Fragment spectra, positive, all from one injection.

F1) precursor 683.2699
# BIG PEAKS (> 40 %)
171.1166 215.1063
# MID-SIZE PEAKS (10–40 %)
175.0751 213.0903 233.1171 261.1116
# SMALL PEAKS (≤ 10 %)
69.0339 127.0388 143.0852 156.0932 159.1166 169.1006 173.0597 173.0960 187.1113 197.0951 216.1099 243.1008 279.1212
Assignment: Small ions: 171.1166 C13H15+, 159.1166 C12H15+, 69.0339 C4H5O+. RT 3.0 min.

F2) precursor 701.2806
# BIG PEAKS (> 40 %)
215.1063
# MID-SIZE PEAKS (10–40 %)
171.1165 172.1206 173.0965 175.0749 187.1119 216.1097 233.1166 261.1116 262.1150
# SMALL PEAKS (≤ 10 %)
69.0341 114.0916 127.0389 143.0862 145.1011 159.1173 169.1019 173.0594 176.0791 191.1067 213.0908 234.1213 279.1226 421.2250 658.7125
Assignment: Small ions: 145.1011 C11H13+. RT 3.0 min.

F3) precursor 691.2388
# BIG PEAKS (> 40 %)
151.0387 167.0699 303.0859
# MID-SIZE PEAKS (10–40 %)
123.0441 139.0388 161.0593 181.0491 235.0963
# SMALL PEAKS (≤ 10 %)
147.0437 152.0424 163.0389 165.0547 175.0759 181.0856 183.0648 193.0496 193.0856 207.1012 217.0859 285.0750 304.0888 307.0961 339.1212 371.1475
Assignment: Small ions: 151.0387 C8H7O3+, 139.0388 C7H7O3+, 123.0441 C7H7O2+. RT 3.0 min.

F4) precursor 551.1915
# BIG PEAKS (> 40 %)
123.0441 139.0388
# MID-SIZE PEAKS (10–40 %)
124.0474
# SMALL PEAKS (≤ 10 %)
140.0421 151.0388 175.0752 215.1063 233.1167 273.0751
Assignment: Small ions: 151.0388 C8H7O3+, 139.0388 C7H7O3+, 123.0441 C7H7O2+. RT 3.1 min.

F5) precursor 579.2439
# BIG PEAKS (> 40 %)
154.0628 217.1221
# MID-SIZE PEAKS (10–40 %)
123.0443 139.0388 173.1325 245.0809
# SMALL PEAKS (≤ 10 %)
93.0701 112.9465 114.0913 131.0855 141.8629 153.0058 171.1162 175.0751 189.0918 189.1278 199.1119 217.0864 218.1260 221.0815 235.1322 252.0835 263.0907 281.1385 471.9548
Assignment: Small ions: 173.1325 C13H17+, 139.0388 C7H7O3+, 123.0443 C7H7O2+. RT 3.1 min.

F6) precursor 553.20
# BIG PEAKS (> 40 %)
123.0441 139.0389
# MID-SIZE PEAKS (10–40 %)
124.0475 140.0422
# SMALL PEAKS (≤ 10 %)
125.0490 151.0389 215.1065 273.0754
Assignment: Small ions: 151.0389 C8H7O3+, 139.0389 C7H7O3+, 123.0441 C7H7O2+. RT 3.1 min.

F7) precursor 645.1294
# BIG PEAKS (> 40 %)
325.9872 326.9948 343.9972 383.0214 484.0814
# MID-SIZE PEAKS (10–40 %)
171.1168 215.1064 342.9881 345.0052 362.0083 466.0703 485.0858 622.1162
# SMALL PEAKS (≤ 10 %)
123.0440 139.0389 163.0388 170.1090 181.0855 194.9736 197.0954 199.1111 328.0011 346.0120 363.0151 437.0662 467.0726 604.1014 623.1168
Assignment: Small ions: 171.1168 C13H15+, 139.0389 C7H7O3+, 123.0440 C7H7O2+. RT 3.1 min.

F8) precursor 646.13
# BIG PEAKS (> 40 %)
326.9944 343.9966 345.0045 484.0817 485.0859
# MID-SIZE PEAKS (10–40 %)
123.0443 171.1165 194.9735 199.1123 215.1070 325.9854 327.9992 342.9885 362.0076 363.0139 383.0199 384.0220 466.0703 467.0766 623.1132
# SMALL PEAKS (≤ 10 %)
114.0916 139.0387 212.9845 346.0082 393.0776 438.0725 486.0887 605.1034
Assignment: Small ions: 123.0443 C7H7O2+, 114.0916 C6H12NO+. RT 3.1 min.

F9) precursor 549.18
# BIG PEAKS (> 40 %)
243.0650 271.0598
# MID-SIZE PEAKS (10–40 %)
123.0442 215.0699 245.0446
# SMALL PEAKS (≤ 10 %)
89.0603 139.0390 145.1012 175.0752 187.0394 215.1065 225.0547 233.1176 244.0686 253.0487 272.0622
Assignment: Small ions: 139.0390 C7H7O3+, 123.0442 C7H7O2+. RT 3.1 min.

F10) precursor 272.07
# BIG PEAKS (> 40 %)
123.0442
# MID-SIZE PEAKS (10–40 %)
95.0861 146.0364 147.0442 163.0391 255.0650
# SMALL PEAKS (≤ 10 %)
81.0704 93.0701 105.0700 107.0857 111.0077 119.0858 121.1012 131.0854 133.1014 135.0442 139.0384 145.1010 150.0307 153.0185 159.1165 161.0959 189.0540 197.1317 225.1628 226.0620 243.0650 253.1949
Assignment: Small ions: 123.0442 C7H7O2+, 107.0857 C8H11+, 95.0861 C7H11+. RT 3.1 min.

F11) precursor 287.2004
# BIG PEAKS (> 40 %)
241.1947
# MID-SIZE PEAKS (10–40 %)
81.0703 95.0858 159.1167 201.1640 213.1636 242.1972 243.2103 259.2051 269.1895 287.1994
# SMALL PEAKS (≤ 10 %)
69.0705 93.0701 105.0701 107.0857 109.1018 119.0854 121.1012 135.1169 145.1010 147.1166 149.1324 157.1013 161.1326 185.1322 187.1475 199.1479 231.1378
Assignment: Small ions: 159.1167 C12H15+, 95.0858 C7H11+, 81.0703 C6H9+. RT 3.1 min.

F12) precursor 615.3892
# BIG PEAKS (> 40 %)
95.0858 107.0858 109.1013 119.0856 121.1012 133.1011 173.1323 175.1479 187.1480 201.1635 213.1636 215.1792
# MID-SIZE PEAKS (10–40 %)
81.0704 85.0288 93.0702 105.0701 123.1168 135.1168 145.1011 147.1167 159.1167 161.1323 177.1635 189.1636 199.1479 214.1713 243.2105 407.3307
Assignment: Small ions: 133.1011 C10H13+, 107.0858 C8H11+, 95.0858 C7H11+. RT 3.2 min.

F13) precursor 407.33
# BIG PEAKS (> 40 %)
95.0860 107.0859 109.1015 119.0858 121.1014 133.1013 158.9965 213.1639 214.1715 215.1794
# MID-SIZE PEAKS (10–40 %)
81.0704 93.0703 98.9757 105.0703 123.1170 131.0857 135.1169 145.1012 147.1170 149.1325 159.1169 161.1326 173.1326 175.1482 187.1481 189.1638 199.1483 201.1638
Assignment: Small ions: 133.1013 C10H13+, 119.0858 C9H11+, 107.0859 C8H11+. RT 3.2 min.

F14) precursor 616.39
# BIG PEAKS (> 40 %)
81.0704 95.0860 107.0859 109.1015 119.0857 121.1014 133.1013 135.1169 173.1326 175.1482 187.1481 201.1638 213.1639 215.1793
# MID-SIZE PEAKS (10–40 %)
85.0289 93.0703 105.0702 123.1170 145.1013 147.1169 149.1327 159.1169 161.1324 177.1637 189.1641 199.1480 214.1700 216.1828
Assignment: Ion formula probably C36H55O8+. The selected precursor is its M+1 isotope peak. Confidence 0.65. RT 3.2 min.

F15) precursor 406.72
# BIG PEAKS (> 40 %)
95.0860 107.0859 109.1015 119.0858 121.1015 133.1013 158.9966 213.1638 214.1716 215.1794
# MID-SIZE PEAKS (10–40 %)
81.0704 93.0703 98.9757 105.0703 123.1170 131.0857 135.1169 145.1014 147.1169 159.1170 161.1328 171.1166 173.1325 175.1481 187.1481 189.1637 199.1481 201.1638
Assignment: Small ions: 133.1013 C10H13+, 107.0859 C8H11+, 95.0860 C7H11+. RT 3.2 min.

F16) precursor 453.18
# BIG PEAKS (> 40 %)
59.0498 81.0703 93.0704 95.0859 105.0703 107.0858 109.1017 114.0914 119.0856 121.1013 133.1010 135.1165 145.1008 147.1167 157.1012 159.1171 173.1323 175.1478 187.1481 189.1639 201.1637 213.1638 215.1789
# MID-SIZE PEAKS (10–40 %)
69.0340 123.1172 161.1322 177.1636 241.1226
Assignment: Small ions: 119.0856 C9H11+, 107.0858 C8H11+, 95.0859 C7H11+. RT 3.3 min.

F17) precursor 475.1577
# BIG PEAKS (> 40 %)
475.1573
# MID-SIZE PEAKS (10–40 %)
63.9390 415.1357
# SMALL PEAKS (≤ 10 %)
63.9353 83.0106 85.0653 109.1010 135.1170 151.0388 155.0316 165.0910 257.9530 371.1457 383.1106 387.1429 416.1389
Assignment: Small ions: 135.1170 C10H15+, 109.1010 C8H13+, 85.0653 C5H9O+. RT 3.3 min.

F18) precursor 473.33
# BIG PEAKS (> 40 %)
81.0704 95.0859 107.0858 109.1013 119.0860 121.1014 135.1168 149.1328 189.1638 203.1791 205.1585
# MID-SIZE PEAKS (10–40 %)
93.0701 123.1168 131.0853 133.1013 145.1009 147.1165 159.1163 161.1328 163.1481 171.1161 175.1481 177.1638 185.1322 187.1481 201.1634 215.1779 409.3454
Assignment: Small ions: 109.1013 C8H13+, 107.0858 C8H11+, 95.0859 C7H11+. RT 3.3 min.

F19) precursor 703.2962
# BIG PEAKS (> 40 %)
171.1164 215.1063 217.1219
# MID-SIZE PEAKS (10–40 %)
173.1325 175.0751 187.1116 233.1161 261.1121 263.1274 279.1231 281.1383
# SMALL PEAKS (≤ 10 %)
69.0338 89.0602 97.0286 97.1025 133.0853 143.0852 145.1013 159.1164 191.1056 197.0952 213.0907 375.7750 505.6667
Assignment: Small ions: 173.1325 C13H17+, 145.1013 C11H13+, 89.0602 C4H9O2+. RT 3.3 min.

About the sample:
Species: Euphorbiaceae
Acquired on: Q-Exactive Plus
Preparation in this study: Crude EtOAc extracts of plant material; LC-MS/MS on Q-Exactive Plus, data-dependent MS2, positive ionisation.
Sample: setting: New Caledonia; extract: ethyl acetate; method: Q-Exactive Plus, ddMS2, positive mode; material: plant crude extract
Project: New Caledonian Euphorbiaceae part2
